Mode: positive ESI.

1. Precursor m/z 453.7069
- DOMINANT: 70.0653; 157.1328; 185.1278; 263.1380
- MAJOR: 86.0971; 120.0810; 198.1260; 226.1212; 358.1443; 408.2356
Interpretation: By mass alone: 120.0810 C8H10N+, 70.0653 C4H8N+. Possible markers: 120.0810 (phenylalanine immonium), 70.0653 (proline immonium). No confident formula. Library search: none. Retention time: 240 s.

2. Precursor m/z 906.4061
- DOMINANT: 375.1696
- MAJOR: 226.1187
- MINOR: 185.1284 [C9H17N2O2+]; 358.1436; 376.1729; 401.2047; 456.2448; 506.2111; 532.2449; 906.4061 [C37H64N9O13S2+ (precursor)]
Interpretation: [M+H]+ of C37H63N9O13S2; a weak lead is CSCCC(NC(=O)C(CCC(N)=O)NC(=O)C1CCCN1C(=O)C(CCSC)NC(=O)C(CC(=O)O)NC(=O)C(NC(=O)C(CC(C)C)NC(=O)C(C)N)C(C)O)C(=O)O or something close to it. Estimated probability 0.52. Retention time: 239 s.
Ranked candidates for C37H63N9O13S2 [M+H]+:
- CSCCC(NC(=O)C(CCC(N)=O)NC(=O)C1CCCN1C(=O)C(CCSC)NC(=O)C(CC(=O)O)NC(=O)C(NC(=O)C(CC(C)C)NC(=O)C(C)N)C(C)O)C(=O)O 0.40
- CSCCC(NC(=O)C(CCC(N)=O)NC(=O)C1CCCN1C(=O)C(CCSC)NC(=O)C(CC(=O)O)NC(=O)C(NC(=O)C(C)NC(=O)C(N)CC(C)C)C(C)O)C(=O)O (in silico) 0.03
- other 0.57

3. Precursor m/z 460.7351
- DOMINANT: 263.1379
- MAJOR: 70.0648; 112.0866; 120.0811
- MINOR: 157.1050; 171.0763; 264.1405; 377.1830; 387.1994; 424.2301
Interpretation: By mass alone: 171.0763 C7H11N2O3+, 120.0811 C8H10N+, 112.0866 C5H10N3+, 70.0648 C4H8N+. Possible markers: 120.0811 (phenylalanine immonium), 70.0648 (proline immonium). No confident formula. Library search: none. Retention time: 235 s.

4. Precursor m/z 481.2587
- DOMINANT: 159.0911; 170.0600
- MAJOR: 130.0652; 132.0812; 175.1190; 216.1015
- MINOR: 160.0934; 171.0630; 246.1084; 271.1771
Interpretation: By mass alone: 159.0911 C10H11N2+, 132.0812 C9H10N+, 130.0652 C9H8N+. Possible markers: 159.0911 (tryptophan immonium), 130.0652 (indole methylene). No confident formula. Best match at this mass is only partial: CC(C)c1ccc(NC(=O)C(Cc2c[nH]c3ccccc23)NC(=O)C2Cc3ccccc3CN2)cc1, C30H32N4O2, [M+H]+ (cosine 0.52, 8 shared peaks). Retention time: 230 s.

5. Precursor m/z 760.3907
- DOMINANT: 445.2286 [C19H33N4O8+]
- MAJOR: 183.1495 [C10H19N2O+]; 211.1444 [C11H19N2O2+]; 340.1861 [C16H26N3O5+]; 446.2346
- MINOR: 217.0821 [C8H13N2O5+]; 217.1372 [C10H21N2OS+]; 245.1318; 516.2648; 760.3890 [C33H58N7O11S+ (precursor)]
Interpretation: Likely formula C33H57N7O11S ([M+H]+, ion C33H58N7O11S+). Likely class: Polypeptides. Estimated probability 0.74. Retention time: 235 s.

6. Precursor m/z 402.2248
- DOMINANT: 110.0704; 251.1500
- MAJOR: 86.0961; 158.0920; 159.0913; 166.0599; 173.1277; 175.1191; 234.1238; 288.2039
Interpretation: By mass alone: 159.0913 C10H11N2+, 158.0920 C6H12N3O2+, 86.0961 C5H12N+. Possible markers: 159.0913 (tryptophan immonium), 86.0961 (leucine or isoleucine immonium). No confident formula. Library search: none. Retention time: 238 s.

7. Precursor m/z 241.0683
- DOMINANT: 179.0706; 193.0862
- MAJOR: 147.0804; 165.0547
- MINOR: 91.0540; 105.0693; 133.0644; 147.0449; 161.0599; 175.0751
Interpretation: By mass alone: 105.0693 C8H9+, 91.0540 C7H7+. Possible markers: 91.0540 (benzyl or tropylium). No confident formula. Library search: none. Retention time: 233 s.

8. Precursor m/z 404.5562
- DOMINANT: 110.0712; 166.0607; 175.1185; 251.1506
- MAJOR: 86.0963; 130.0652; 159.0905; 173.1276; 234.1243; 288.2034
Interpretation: By mass alone: 130.0652 C9H8N+, 110.0712 C5H8N3+, 86.0963 C5H12N+. Possible markers: 130.0652 (indole methylene), 110.0712 (histidine immonium), 86.0963 (leucine or isoleucine immonium). No confident formula. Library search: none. Retention time: 238 s.

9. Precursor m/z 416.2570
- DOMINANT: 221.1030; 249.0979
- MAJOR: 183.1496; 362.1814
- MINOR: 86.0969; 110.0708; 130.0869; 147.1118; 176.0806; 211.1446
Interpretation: By mass alone: 110.0708 C5H8N3+, 86.0969 C5H12N+. Possible markers: 110.0708 (histidine immonium). No confident formula. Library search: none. Retention time: 235 s.

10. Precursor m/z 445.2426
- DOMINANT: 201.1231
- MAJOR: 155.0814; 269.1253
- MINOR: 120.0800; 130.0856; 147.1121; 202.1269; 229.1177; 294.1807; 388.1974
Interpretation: By mass alone: 155.0814 C7H11N2O2+. No confident formula. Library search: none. Retention time: 225 s.

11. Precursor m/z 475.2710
- DOMINANT: 86.0964 [C5H12N+]; 183.1496 [C10H19N2O+]; 357.7229
- MAJOR: 70.0658 [C4H8N+]; 157.1341 [C8H17N2O+]; 175.1188 [C6H15N4O2+]; 211.1451; 358.2216; 459.2659
- MINOR: 185.1274 [C9H17N2O2+]
Interpretation: Tentative composition C28H35N4O3+. This spectrum alone may not be enough to confirm it. Estimated probability 0.60. Retention time: 226 s.

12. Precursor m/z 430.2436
- DOMINANT: 216.1229 [C10H18NO4+]
- MAJOR: 159.0654 [C7H11O4+]
- MINOR: 115.0397 [C5H7O3+]; 123.1167 [C9H15+]; 176.0911 [C7H14NO4+]; 217.1266; 242.1399; 430.2436 [C21H36NO8+ (precursor)]
- TRACE: 102.0907 [C5H12NO+]
Interpretation: [M+H]+ of C21H35NO8, probably COC(=O)CCC(=O)OCCN1C(C)(C)CC(OC(=O)CCC(=O)OC)CC1(C)C. Likely class: Carboxylic acids and derivatives. Estimated probability 0.78. Retention time: 238 s.
Ranked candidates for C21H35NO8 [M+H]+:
- COC(=O)CCC(=O)OCCN1C(C)(C)CC(OC(=O)CCC(=O)OC)CC1(C)C 0.78
- other 0.22

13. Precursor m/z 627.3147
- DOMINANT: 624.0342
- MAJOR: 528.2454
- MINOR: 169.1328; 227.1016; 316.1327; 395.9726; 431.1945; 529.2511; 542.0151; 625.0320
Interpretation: Likely formula C31H42N6O8 ([M+H]+, ion C31H43N6O8+). Some main peaks are unassigned, so the spectrum may be mixed. Retention time: 229 s.

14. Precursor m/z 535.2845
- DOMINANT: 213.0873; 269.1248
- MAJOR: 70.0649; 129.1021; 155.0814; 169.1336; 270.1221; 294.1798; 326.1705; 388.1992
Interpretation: By mass alone: 169.1336 C9H17N2O+, 155.0814 C7H11N2O2+, 129.1021 C6H13N2O+, 70.0649 C4H8N+. Possible markers: 70.0649 (proline immonium). No confident formula. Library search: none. Retention time: 240 s.

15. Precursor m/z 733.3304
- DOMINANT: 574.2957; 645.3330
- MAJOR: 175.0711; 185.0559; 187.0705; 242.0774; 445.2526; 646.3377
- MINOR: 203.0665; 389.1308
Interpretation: No confident formula. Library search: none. Retention time: 225 s.

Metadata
Species: Homo sapiens
Acquired on: maXis
Study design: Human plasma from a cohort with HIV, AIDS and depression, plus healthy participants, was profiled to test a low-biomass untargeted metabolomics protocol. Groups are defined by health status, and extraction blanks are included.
Extract: ethanol-water (9:1)
Method: C18 reverse phase, positive ESI, Bruker maXis Impact HD
Clinical group: depression
Material: blood plasma
Project: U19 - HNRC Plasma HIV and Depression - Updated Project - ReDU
